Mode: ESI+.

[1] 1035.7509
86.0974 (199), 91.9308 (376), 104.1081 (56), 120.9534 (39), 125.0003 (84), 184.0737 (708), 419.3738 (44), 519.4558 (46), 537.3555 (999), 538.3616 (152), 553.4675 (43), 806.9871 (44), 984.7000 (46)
Low-mass fragments fit 104.1081 C5H14NO+, 86.0974 C5H12N+. Elutes at 10.6 min.

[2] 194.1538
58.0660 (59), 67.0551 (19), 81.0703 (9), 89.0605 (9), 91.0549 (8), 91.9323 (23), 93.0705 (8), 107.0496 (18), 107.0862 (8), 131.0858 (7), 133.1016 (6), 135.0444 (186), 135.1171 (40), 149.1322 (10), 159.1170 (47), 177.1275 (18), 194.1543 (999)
Likely formula C12H19NO ([M+H]+, ion C12H20NO+). Elutes at 10.6 min.

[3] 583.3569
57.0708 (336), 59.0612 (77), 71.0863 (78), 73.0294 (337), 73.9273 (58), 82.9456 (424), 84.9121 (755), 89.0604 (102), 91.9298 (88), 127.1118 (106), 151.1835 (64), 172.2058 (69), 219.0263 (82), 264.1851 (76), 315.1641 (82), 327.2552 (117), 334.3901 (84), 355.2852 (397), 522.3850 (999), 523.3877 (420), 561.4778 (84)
Low-mass fragments fit 172.2058 C11H26N+, 89.0604 C4H9O2+, 73.0294 C3H5O2+, 71.0863 C5H11+, 59.0612 C2H7N2+, 57.0708 C4H9+. Elutes at 10.6 min.

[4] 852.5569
67.0550 (178, C5H7+), 69.0707 (58, C5H9+), 71.0864 (53, C5H11+), 79.0547 (38), 81.0707 (295, C6H9+), 83.0864 (45, C6H11+), 85.1019 (47, C6H13+), 86.0971 (190), 91.9284 (178), 91.9348 (158), 93.0702 (50, C7H9+), 95.0860 (244, C7H11+), 109.1017 (81, C8H13+), 123.1171 (38), 125.0002 (176, C2H6O4P+), 184.0736 (999, C5H15NO4P+), 185.0772 (156), 191.8684 (32), 204.2485 (34), 390.3266 (34), 575.5035 (646, C37H67O4+), 576.5058 (151), 627.0248 (43), 701.8926 (38)
Ion formula C43H83NO13P+; adduct and structure open. Likely class: Glycerophospholipids. This scan alone may not settle the call. Elutes at 10.7 min.

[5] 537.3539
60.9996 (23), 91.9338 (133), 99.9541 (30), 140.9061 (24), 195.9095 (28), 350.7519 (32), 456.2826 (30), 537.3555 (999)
Best ion formula, uncertain: C29H54KO6+. Another ion of the same compound would help confirm this. Elutes at 10.7 min.

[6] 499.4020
57.0708 (999, C4H9+), 58.0741 (36), 67.0550 (112, C5H7+), 71.0863 (364, C5H11+), 81.0707 (142, C6H9+), 85.1019 (256, C6H13+), 95.0862 (142, C7H11+), 101.0603 (97, C5H9O2+), 109.1019 (142, C8H13+), 111.0447 (31), 127.1121 (476, C8H15O+), 129.0553 (82, C6H9O3+), 147.0653 (94, C6H11O4+), 155.1436 (107, C10H19O+), 297.2433 (33), 327.2534 (515, C19H35O4+), 328.2560 (34), 355.2843 (930, C21H39O4+), 356.2893 (102)
Best ion formula, uncertain: C29H55O6+. Another ion of the same compound would help confirm this. Elutes at 10.7 min.

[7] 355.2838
57.0708 (500, C4H9+), 59.0500 (233, C3H7O+), 67.0551 (98, C5H7+), 71.0863 (205, C5H11+), 81.0707 (158, C6H9+), 85.1018 (100, C6H13+), 87.0447 (119, C4H7O2+), 91.9281 (36), 91.9340 (43), 95.0863 (129, C7H11+), 103.0759 (999, C5H11O2+), 104.0794 (90), 109.1016 (58, C8H13+), 127.1121 (198, C8H15O+), 155.1430 (118, C10H19O+), 355.2845 (707, precursor)
Ion formula C21H39O4+; adduct and structure open. This scan alone may not settle the call. Elutes at 10.8 min.

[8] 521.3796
57.0707 (999, C4H9+), 58.0407 (120), 58.0434 (209), 58.0740 (224), 67.0549 (105, C5H7+), 71.0863 (320, C5H11+), 72.0895 (56), 81.0705 (247, C6H9+), 85.1017 (68, C6H13+), 91.9288 (113), 91.9340 (87), 95.0861 (86, C7H11+), 96.0889 (61), 109.1018 (120, C8H13+), 127.1120 (740, C8H15O+), 128.1154 (310), 155.1433 (117, C10H19O+), 182.1221 (54), 225.9124 (59), 327.2540 (206), 328.2560 (353), 349.2346 (117, C19H34NaO4+), 350.2403 (89), 355.2848 (226), 356.2873 (648), 357.2912 (69), 377.2639 (86), 378.2705 (276)
Best ion formula, uncertain: C29H54NaO6+. Elutes at 10.8 min.

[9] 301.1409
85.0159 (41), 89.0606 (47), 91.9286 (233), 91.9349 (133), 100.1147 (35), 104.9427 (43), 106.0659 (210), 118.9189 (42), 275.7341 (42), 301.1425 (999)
Low-mass fragments fit 106.0659 C7H8N+, 89.0606 C4H9O2+. Elutes at 10.9 min.

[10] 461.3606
57.0707 (551, C4H9+), 58.0313 (32), 59.0612 (999), 71.0863 (639, C5H11+), 85.1018 (839, C6H13+), 91.9288 (81), 91.9344 (92), 99.1176 (48, C7H15+), 102.1282 (288), 108.0317 (36), 131.9279 (35), 149.0234 (796, C8H5O3+), 167.0337 (40, C8H7O4+), 252.7563 (37), 359.0321 (46)
Ion formula C29H49O4+; adduct and structure open. Likely class: Benzene and substituted derivatives. Elutes at 10.9 min.

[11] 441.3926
57.0708 (366, C4H9+), 59.0612 (999), 67.0103 (48), 71.0862 (413, C5H11+), 83.0501 (85, C5H7O+), 85.1019 (221, C6H13+), 87.0448 (60, C4H7O2+), 88.1126 (54), 91.9283 (155), 91.9341 (191), 101.0602 (271, C5H9O2+), 111.0442 (396, C6H7O2+), 129.0550 (491, C6H9O3+), 147.0654 (331, C6H11O4+), 241.1789 (66), 269.1871 (53), 311.2606 (56, C19H35O3+), 321.9385 (58), 350.7538 (61), 381.1246 (55)
Likely formula C27H52O4 ([M+H]+, ion C27H53O4+). Likely class: Fatty Acyls. Elutes at 10.9 min.
Structure candidates for C27H52O4 [M+H]+, most likely first: CCCCCCCCCCCCCOC(=O)CCCCC(=O)OCCCCCCCC (in silico) 0.14; not listed 0.86

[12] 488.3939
57.0707 (517, C4H9+), 73.0293 (51, C3H5O2+), 91.9323 (126), 109.1014 (106, C8H13+), 127.1119 (407, C8H15O+), 327.2530 (999, C19H35O4+), 328.2559 (116)
Best ion formula, uncertain: C27H54NO6+. Elutes at 11.0 min.

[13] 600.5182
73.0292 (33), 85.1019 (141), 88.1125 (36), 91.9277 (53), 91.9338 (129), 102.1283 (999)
Low-mass fragments fit 102.1283 C6H16N+, 85.1019 C6H13+. Tentative formulas, best first: C35H70NO6+ (score 0.49, explains 65%). Elutes at 11.0 min.

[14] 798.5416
59.0500 (95, C3H7O+), 59.0611 (111), 86.0970 (266, C5H12N+), 125.0002 (105), 184.0736 (999), 185.0763 (31), 798.5457 (95, precursor)
Tentatively the lipid PC 34:1 (C42H82NO8P, [M+K]+). Another ion of the same compound would help confirm this. Elutes at 11.1 min.

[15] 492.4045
59.0612 (164), 85.1019 (175, C6H13+), 88.1128 (50), 91.9303 (43), 102.1283 (999)
Best ion formula, uncertain: C30H54NO4+. Elutes at 11.1 min.

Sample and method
Sample origin: Homo sapiens
MS platform: Q-Exactive
Preparation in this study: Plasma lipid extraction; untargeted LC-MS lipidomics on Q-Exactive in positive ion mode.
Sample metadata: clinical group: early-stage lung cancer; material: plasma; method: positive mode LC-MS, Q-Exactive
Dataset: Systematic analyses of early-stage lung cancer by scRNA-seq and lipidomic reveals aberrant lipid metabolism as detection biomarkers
